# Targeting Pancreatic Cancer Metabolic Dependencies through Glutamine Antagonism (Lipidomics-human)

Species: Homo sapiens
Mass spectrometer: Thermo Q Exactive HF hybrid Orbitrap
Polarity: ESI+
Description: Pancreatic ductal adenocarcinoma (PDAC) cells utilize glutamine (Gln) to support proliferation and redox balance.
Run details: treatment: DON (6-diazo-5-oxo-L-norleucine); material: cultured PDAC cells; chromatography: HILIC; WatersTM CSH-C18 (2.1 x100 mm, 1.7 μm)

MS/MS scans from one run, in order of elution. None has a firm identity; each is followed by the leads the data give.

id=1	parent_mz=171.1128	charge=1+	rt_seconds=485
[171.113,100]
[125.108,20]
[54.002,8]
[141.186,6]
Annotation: Ion C8H15N2O2+, likely [M+H]+ of C8H14N2O2; structure open. Class: Carboxylic acids and derivatives. (p = 0.79).
Structure candidates for C8H14N2O2 [M+H]+, most likely first: O=C(O)C1NCCN2CCCC12: 11%; something else: 89%
Fragment ions: 171.113: C8H15N2O2+ (precursor); 125.108: C7H13N2+ loss of CH2O2

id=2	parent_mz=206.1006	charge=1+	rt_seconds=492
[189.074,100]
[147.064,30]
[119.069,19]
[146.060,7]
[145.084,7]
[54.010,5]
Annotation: Reads as magnesium adduct ion (MgC8H17NO2Na+). (p = 0.74)

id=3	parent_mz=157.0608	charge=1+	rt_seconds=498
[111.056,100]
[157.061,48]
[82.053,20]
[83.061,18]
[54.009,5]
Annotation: [M+H]+ of C6H8N2O3, probably O=C(O)C(O)Cc1c[nH]cn1. Class: Azoles. (p = 0.81).
Structure candidates for C6H8N2O3 [M+H]+, most likely first: O=C(O)C(O)Cc1c[nH]cn1: 81%; something else: 19%
Fragment ions: 157.061: C6H9N2O3+ (precursor); 111.056: C5H7N2O+ loss of CH2O2; 83.061: C4H7N2+ loss of C2H2O3

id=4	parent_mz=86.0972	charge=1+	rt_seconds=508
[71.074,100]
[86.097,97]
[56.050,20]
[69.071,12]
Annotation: Ion formula probably C5H12N+. (p = 0.84).
Structure candidates, most likely first: n,n,n-trimethylethenaminium, C=C[N+](C)(C)C as [M]+: 17%; diethyl(methanidylidene)azanium, [CH-]=[N+](CC)CC as [M+H]+: 7%; N-ethenyl-N-methylethanamine, C=CN(C)CC as [M+H]+: 3%; something else: 73%
Fragment ions: 86.097: C5H12N+ (precursor); 69.071: C5H9+ loss of NH3; 56.050: C3H6N+ loss of C2H6

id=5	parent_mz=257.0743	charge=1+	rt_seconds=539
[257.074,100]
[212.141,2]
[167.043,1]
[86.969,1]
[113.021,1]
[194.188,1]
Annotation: Ion formula probably C8H14N2NaO6+. (p = 0.86).
Fragment ions: 257.074: C8H14N2NaO6+ (precursor); 167.043: C5H8N2NaO3+ loss of C3H6O3; 113.021: C3H6NaO3+; 86.969: NaO4+

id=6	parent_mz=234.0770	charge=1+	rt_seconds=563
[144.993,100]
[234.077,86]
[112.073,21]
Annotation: Ion formula probably C7H17NNaO4S+. Class: Organic sulfonic acids and derivatives. (p = 0.84).
Structure candidates for C7H17NO4S [M+Na]+, most likely first: C[N+](C)(CCO)CCCS(=O)(=O)[O-]: 12%; 3-[[(2S)-1-hydroxybutan-2-yl]amino]propane-1-sulfonic acid, CCC(CO)NCCCS(=O)(=O)O: 3%; something else: 85%
Fragment ions: 234.077: C7H17NNaO4S+ (precursor); 144.993: C3H6NaO3S+ loss of C4H11NO; 112.073: C4H11NNaO+

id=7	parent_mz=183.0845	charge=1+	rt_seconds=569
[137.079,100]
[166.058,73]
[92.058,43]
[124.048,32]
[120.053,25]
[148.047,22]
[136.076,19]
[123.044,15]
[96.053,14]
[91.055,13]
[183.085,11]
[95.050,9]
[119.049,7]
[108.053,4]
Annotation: Ion formula C9H12NO3+; adduct and structure open. What was isolated is the M+1 isotope of that ion.

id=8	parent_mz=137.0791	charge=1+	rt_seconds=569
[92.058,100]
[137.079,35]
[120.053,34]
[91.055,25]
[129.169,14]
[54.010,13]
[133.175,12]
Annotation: Ion formula C8H10NO+; adduct and structure open. What was isolated is the M+1 isotope of that ion.

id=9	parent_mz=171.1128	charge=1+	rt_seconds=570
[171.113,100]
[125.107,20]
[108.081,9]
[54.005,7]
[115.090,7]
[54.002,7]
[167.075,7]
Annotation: Ion formula probably C8H15N2O2+. Class: Carboxylic acids and derivatives. (p = 0.90).
Structure candidates for C8H14N2O2 [M+H]+, most likely first: O=C(O)C1NCCN2CCCC12: 9%; O=C(O)C1NCC2NCCCC21: 5%; 3-[amino(methylamino)methylidene]-5-ethyloxolan-2-one, CCC1CC(=C(N)NC)C(=O)O1: 4%; something else: 82%
Fragment ions: 171.113: C8H15N2O2+ (precursor); 125.107: C7H13N2+ loss of CH2O2; 108.081: C7H10N+ loss of CH5NO2

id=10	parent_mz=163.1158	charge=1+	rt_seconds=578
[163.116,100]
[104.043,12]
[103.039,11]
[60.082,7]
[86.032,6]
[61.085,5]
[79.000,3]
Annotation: Ion formula C7H16NO3+; adduct and structure open. What was isolated is the M+1 isotope of that ion.

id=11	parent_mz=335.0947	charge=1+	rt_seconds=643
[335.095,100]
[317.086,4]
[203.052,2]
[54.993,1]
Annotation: Ion formula probably C11H20NaO10+. This scan alone may not settle the call. (p = 0.82).
Structure candidates for C11H20O10 [M+Na]+, most likely first: OCC1OC(O)(CO)C(OC2OCC(O)C(O)C2O)C1O: 16%; Vicianose, OC1COC(OCC2OC(O)C(O)C(O)C2O)C(O)C1O: 8%; sambubiose, OCC1OC(O)C(OC2OCC(O)C(O)C2O)C(O)C1O: 8%; O=CC(O)C(O)C(O)C(O)COC1OC(CO)C(O)C1O: 5%; Arabino-galactose, OCC1OC(O)C(O)C(OC2OCC(O)C(O)C2O)C1O: 3%; something else: 60%
Fragment ions: 335.095: C11H20NaO10+ (precursor); 317.086: C11H18NaO9+ loss of H2O

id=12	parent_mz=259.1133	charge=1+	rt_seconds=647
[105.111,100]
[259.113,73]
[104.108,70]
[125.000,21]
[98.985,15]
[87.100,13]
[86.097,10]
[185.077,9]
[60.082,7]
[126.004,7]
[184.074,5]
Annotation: Ion formula C8H21NO6P+; adduct and structure open. What was isolated is the M+1 isotope of that ion.

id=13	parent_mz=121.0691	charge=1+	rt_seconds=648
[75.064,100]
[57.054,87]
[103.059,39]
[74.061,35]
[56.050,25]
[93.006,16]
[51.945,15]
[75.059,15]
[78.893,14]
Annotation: Precursor loses H2O to 103.059, CH2O2 to 75.064, CH2O2 + H2O to 57.054. No confident formula. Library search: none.

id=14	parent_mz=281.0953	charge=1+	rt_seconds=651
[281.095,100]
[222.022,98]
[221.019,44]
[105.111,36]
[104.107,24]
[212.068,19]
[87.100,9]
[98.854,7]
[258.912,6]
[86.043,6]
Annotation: Ion formula C8H20NNaO6P+; adduct and structure open. What was isolated is the M+1 isotope of that ion.

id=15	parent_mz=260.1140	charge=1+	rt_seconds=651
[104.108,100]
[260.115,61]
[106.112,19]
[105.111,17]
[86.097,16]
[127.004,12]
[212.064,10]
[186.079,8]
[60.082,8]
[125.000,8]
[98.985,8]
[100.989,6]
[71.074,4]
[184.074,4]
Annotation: Candidate ion formulas, none certain: C12H22NOS2+, score 0.11. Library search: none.

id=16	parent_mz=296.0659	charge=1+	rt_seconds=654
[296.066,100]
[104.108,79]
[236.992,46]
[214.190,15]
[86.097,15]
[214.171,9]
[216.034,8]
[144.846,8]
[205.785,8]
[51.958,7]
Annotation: [M+K]+ of C8H20NO6P, probably Glycero-3-phosphocholine, C[N+](C)(C)CCOP(=O)([O-])OCC(O)CO. Class: Glycerophospholipids. (p = 0.83).
Structure candidates for C8H20NO6P [M+K]+, most likely first: Glycero-3-phosphocholine, C[N+](C)(C)CCOP(=O)([O-])OCC(O)CO: 83%; something else: 17%
Fragment ions: 296.066: C8H20KNO6P+ (precursor); 236.992: C5H11KO6P+ loss of C3H9N; 104.108: C5H14NO+ choline; 86.097: C5H12N+
